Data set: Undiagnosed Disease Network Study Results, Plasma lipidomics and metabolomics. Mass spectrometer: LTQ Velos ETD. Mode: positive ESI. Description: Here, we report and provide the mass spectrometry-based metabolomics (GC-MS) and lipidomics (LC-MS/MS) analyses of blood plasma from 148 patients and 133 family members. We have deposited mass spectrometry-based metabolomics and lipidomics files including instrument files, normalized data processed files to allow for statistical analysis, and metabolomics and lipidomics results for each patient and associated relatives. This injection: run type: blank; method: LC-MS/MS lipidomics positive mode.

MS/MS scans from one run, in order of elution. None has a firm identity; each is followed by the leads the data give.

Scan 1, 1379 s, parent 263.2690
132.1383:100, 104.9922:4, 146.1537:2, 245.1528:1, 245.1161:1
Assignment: Best ion formula, uncertain: C14H35N2O2+. Estimated probability 0.74.
Peak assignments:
- 132.1383 C7H18NO+

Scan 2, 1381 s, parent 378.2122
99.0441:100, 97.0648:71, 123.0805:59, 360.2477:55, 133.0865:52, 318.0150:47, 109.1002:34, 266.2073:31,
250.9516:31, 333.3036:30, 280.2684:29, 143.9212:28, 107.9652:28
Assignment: Best ion formula, uncertain: C17H32NO8+. Estimated probability 0.81.
Peak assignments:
- 97.0648 C6H9O+
- 99.0441 C5H7O2+
- 109.1002 C8H13+
- 123.0805 C8H11O+
- 133.0865 C6H13O3+

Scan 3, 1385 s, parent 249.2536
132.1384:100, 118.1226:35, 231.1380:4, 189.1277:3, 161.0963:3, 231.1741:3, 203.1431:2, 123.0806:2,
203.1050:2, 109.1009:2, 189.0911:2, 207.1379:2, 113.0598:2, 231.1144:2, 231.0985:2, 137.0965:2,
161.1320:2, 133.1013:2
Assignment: Fragments with one fitting formula: 132.1384 C7H18NO+, 118.1226 C6H16NO+. Formula: undetermined. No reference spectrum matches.

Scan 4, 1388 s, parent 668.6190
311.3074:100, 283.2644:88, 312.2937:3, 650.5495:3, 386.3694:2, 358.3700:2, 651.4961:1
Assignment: The ion is C41H82NO5+. A better scan would help confirm this. Much of the strong signal is not assigned to this ion.

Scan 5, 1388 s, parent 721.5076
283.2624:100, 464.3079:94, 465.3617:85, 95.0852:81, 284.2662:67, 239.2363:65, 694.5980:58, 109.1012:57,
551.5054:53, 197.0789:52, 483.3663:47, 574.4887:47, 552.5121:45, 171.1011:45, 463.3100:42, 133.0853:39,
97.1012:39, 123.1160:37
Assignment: Fragments with one fitting formula: 109.1012 C8H13+, 97.1012 C7H13+, 95.0852 C7H11+. Formula: undetermined. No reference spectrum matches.

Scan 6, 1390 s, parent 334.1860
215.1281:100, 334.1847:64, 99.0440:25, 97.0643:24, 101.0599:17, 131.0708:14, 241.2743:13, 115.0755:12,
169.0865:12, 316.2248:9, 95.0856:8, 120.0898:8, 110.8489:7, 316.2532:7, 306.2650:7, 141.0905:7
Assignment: Candidate ion formulas, none certain: C15H28NO7+, score 0.83. If C15H28NO7+: peaks explained: 215.1281 C11H19O4+, 169.0865 C9H13O3+, 141.0905 C8H13O2+, 131.0708 C6H11O3+, 115.0755 C6H11O2+, 101.0599 C5H9O2+, 99.0440 C5H7O2+, 97.0643 C6H9O+, 95.0856 C7H11+. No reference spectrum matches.

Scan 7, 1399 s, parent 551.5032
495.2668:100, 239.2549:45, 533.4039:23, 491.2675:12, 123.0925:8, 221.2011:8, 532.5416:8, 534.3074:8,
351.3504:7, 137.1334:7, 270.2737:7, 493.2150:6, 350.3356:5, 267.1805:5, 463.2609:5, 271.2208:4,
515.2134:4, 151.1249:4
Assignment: The ion is C35H67O4+. A better scan would help confirm this.

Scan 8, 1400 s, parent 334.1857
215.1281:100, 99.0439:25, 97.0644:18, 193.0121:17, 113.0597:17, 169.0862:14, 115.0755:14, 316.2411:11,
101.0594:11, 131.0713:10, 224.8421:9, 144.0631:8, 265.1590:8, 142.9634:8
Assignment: Best ion formula, uncertain: C15H28NO7+. The call may need more than this one scan. Estimated probability 0.82.
Peak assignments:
- 97.0644 C6H9O+
- 99.0439 C5H7O2+
- 101.0594 C5H9O2+
- 113.0597 C6H9O2+
- 115.0755 C6H11O2+
- 131.0713 C6H11O3+
- 169.0862 C9H13O3+
- 215.1281 C11H19O4+

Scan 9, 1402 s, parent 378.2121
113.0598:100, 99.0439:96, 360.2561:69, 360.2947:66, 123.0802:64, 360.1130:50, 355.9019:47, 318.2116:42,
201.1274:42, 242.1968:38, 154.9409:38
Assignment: Best ion formula, uncertain: C17H32NO8+. A better scan would help confirm this.

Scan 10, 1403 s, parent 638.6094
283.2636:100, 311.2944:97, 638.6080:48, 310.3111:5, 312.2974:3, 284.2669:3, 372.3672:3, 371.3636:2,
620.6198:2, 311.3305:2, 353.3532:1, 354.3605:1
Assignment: Best ion formula, uncertain: C40H80NO4+. Estimated probability 0.84.
Peak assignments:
- 283.2636 C18H35O2+
- 310.3111 C20H40NO+
- 311.2944 C20H39O2+
- 638.6080 precursor

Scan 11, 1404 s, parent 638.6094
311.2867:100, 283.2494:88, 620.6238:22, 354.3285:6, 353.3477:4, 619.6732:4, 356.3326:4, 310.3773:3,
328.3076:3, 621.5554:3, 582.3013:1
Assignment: Best ion formula, uncertain: C40H80NO4+. A better scan would help confirm this. Much of the strong signal is not assigned to this ion.

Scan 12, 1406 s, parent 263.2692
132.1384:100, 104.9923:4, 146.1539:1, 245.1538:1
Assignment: Best ion formula, uncertain: C14H35N2O2+. Estimated probability 0.74.
Peak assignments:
- 132.1384 C7H18NO+

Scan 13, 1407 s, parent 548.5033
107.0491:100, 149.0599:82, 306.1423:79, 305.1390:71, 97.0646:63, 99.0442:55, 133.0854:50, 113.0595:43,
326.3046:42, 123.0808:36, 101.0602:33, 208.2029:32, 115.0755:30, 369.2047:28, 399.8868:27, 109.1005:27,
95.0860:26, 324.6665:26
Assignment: Best ion formula, uncertain: C35H66NO3+. Estimated probability 0.58.
Peak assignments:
- 95.0860 C7H11+
- 97.0646 C6H9O+
- 99.0442 C5H7O2+
- 101.0602 C5H9O2+
- 107.0491 C7H7O+
- 109.1005 C8H13+
- 113.0595 C6H9O2+
- 115.0755 C6H11O2+
- 123.0808 C8H11O+
- 149.0599 C9H9O2+
- 326.3046 C20H40NO2+
Candidates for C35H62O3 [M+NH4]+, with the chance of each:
- Irganox 1076, CCCCCCCCCCCCCCCCCCOC(=O)CCc1cc(C(C)(C)C)c(O)c(C(C)(C)C)c1, p=0.18
- hexacosyl 3-(4-hydroxyphenyl)propanoate, CCCCCCCCCCCCCCCCCCCCCCCCCCOC(=O)CCc1ccc(O)cc1, p=0.04
- not listed, p=0.78

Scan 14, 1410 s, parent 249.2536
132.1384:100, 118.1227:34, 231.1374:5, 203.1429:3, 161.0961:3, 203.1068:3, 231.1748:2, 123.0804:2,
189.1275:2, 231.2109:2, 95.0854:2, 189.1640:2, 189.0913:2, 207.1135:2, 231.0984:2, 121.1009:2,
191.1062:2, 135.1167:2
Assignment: Fragments with one fitting formula: 132.1384 C7H18NO+, 118.1227 C6H16NO+. Formula: undetermined. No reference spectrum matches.

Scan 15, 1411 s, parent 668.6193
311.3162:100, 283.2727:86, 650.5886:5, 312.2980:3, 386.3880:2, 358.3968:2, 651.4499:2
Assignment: Best ion formula, uncertain: C41H82NO5+. A better scan would help confirm this.

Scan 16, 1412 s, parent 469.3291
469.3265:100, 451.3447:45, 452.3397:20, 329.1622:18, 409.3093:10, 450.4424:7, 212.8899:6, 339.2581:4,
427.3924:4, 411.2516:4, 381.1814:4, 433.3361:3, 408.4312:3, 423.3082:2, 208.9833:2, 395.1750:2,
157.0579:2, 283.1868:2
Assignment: Best ion formula, uncertain: C28H46NaO4+. Another ion of the same compound would help confirm this.

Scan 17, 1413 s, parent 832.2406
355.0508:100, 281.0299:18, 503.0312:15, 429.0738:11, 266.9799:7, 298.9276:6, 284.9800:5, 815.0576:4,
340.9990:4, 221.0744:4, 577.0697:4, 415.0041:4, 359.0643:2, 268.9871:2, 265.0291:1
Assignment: Reads as siloxane background ion. A better scan would help confirm this. Estimated probability 0.93.

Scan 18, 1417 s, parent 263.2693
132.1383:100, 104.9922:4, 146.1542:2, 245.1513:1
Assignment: Best ion formula, uncertain: C14H35N2O2+. Estimated probability 0.74.
Peak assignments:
- 132.1383 C7H18NO+

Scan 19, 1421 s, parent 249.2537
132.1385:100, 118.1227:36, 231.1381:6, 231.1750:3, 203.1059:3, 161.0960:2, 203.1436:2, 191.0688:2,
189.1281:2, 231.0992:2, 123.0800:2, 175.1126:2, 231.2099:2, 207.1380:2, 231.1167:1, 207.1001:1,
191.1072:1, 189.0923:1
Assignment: Fragments with one fitting formula: 132.1385 C7H18NO+, 118.1227 C6H16NO+. Formula: undetermined. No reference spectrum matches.

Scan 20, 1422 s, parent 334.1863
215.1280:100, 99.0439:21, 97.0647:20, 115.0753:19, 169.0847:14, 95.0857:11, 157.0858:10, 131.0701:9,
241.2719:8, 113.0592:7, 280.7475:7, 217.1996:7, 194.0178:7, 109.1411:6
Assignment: Best ion formula, uncertain: C15H28NO7+. The call may need more than this one scan. Estimated probability 0.81.
Peak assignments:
- 95.0857 C7H11+
- 97.0647 C6H9O+
- 99.0439 C5H7O2+
- 113.0592 C6H9O2+
- 115.0753 C6H11O2+
- 131.0701 C6H11O3+
- 157.0858 C8H13O3+
- 215.1280 C11H19O4+

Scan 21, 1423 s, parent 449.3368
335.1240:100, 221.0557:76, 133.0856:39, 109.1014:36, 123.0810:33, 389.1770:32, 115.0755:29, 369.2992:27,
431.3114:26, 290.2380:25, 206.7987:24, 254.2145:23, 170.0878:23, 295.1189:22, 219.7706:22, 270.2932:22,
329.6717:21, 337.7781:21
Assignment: Fragments with one fitting formula: 133.0856 C6H13O3+, 115.0755 C6H11O2+, 109.1014 C8H13+. Formula: undetermined. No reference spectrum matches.

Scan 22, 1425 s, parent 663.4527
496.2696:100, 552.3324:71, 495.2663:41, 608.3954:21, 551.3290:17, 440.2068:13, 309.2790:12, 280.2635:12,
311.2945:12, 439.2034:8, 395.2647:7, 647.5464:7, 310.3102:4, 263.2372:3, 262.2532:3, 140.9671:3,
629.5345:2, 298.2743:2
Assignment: [M+H]+ of C42H63O4P, probably Tris(2,4-di-tert-butylphenyl)phosphate, CC(C)(C)c1ccc(OP(=O)(Oc2ccc(C(C)(C)C)cc2C(C)(C)C)Oc2ccc(C(C)(C)C)cc2C(C)(C)C)c(C(C)(C)C)c1.

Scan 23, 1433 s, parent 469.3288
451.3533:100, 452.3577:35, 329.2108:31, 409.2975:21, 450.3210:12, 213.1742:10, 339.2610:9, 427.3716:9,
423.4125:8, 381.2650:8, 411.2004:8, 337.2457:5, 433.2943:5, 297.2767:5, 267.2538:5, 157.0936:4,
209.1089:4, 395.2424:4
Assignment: Best ion formula, uncertain: C28H46NaO4+. Another ion of the same compound would help confirm this.

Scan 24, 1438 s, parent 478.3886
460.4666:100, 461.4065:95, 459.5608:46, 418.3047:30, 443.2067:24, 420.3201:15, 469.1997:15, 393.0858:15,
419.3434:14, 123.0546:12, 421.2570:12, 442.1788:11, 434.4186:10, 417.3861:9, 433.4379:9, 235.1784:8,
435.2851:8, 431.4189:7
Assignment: Best ion formula, uncertain: C29H52NO4+. Much of the strong signal is not assigned to this ion.

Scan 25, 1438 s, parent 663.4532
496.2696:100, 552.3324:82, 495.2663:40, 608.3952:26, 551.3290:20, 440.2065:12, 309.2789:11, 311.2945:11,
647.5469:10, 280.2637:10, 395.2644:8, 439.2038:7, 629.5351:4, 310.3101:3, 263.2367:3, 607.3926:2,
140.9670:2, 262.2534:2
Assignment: [M+H]+ of C42H63O4P, probably Tris(2,4-di-tert-butylphenyl)phosphate, CC(C)(C)c1ccc(OP(=O)(Oc2ccc(C(C)(C)C)cc2C(C)(C)C)Oc2ccc(C(C)(C)C)cc2C(C)(C)C)c(C(C)(C)C)c1.
